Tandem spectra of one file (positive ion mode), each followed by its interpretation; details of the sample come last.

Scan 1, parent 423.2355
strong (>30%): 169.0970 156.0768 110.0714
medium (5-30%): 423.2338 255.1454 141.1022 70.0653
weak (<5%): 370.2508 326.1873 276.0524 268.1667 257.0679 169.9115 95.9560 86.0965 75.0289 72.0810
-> C19H31N6O5+; most likely C19H30N6O5 as [M+H]+. No structure assigned. Likely class: Polypeptides. RT = 140 s.
Fragment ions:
  70.0653 C4H8N+
  72.0810 C4H10N+
  86.0965 C5H12N+
  110.0714 C5H8N3+
  141.1022 C7H13N2O+
  156.0768 C6H10N3O2+
  169.0970 C8H13N2O2+
  255.1454 C11H19N4O3+
  423.2338 precursor
Chance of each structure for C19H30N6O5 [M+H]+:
  CC(NC(=O)C1CCCN1)C(=O)NC(C(=O)NC(Cc1cnc[nH]1)C(=O)O)C(C)C (in silico) (0.13)
  CC(N)C(=O)N1CCCC1C(=O)NC(C(=O)NC(Cc1cnc[nH]1)C(=O)O)C(C)C (in silico) (0.08)
  other (0.79)

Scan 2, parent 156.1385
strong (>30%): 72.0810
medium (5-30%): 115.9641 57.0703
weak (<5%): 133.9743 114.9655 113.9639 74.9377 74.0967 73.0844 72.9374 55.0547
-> C9H18NO+; most likely C9H17NO as [M+H]+. No structure assigned. RT = 139 s.
Fragment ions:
  57.0703 C4H9+
  72.0810 C4H10N+

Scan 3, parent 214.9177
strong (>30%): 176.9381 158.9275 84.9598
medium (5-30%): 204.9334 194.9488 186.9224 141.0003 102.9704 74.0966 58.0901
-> Likely inorganic or metal-containing ion. RT = 140 s

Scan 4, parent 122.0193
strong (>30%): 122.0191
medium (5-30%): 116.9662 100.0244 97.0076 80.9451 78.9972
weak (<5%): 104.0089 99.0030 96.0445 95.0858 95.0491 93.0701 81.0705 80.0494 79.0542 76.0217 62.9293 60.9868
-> Neutral losses: H2O to 104.0089. RT = 154 s

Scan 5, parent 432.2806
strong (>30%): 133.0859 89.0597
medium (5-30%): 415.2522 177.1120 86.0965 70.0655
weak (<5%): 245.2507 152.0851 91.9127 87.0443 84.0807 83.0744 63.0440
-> [M+NH4]+ of C18H38O10, probably Nonaethylene glycol, OCCOCCOCCOCCOCCOCCOCCOCCOCCO. Likely class: Organooxygen compounds. RT = 158 s.
Fragment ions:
  89.0597 C4H9O2+
  133.0859 C6H13O3+
  177.1120 C8H17O4+
  415.2522 C18H39O10+
Chance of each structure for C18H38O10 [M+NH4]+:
  Nonaethylene glycol, OCCOCCOCCOCCOCCOCCOCCOCCOCCO (0.86)
  other (0.14)

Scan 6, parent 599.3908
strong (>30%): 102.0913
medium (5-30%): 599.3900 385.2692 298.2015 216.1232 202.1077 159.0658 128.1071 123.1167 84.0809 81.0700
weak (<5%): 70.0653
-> Fragments with one fitting formula: 128.1071 C7H14NO+, 123.1167 C9H15+, 102.0913 C5H12NO+, 84.0809 C5H10N+, 81.0700 C6H9+. Formula candidates: C31H55N2O9+ 0.19. RT = 158 s

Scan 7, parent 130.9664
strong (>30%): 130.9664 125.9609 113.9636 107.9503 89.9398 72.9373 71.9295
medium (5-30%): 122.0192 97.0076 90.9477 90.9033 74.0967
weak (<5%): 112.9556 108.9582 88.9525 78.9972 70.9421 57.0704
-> Reads as iron adduct ion (FeC2H5NO2+). RT = 141 s

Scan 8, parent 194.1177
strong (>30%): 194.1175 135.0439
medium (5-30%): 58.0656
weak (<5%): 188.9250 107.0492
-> Tentatively (4-carboxyphenyl)methyl-trimethylazanium, C[N+](C)(C)Cc1ccc(C(=O)O)cc1 (C11H16NO2, [M]+). RT = 138 s.
Fragment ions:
  58.0656 C3H8N+
  107.0492 C7H7O+
  135.0439 C8H7O2+
  194.1175 precursor
Chance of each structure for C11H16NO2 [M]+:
  (4-carboxyphenyl)methyl-trimethylazanium, C[N+](C)(C)Cc1ccc(C(=O)O)cc1 (0.58)
  (3-carboxyphenyl)methyl-trimethylazanium, C[N+](C)(C)Cc1cccc(C(=O)O)c1 (0.06)
  other (0.36)

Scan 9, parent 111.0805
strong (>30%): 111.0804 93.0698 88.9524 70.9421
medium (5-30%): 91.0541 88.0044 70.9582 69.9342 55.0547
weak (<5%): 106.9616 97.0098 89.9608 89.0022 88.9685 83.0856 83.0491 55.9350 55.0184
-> Best ion formula, uncertain: C7H11O+. Some main peaks are unassigned, so the spectrum may be mixed. RT = 143 s

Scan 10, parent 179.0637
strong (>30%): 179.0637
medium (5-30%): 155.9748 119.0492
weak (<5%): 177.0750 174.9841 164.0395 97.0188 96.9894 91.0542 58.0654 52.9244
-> Fragments with one fitting formula: 91.0542 C7H7+. RT = 157 s

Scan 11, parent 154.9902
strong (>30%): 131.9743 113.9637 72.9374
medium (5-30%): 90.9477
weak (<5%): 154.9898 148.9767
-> Likely inorganic or metal-containing ion. RT = 160 s

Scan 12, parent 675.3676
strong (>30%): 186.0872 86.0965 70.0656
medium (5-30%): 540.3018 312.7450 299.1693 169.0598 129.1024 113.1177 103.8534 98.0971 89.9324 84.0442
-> Fragments with one fitting formula: 129.1024 C6H13N2O+, 86.0965 C5H12N+, 84.0442 C4H6NO+, 70.0656 C4H8N+. RT = 158 s

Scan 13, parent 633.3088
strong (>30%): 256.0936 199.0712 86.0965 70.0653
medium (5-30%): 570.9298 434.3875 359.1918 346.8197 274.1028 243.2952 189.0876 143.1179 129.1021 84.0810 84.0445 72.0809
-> Best ion formula, uncertain: C26H45N6O12+. RT = 155 s.
Fragment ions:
  70.0653 C4H8N+
  72.0809 C4H10N+
  84.0445 C4H6NO+
  84.0810 C5H10N+
  86.0965 C5H12N+
  129.1021 C6H13N2O+
  143.1179 C7H15N2O+
  199.0712 C8H11N2O4+
  256.0936 C10H14N3O5+
  274.1028 C10H16N3O6+

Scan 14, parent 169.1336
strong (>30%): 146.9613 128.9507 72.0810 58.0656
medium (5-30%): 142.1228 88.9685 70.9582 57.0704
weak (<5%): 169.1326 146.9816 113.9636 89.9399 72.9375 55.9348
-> Best ion formula, uncertain: C9H17N2O+. Another ion of the same compound would help confirm this. Some main peaks are unassigned, so the spectrum may be mixed. RT = 163 s

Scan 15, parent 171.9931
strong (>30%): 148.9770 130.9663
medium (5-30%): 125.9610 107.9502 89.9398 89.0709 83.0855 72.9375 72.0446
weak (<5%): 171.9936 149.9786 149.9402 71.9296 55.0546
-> Likely inorganic or metal-containing ion. RT = 146 s

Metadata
Species: Mus musculus
Instrument: Q Exactive
Preparation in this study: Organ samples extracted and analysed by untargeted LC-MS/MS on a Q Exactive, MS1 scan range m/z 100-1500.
Sex: female
Material: brain
Dataset: ABX 3D Mouse Plates 22-28
MassIVE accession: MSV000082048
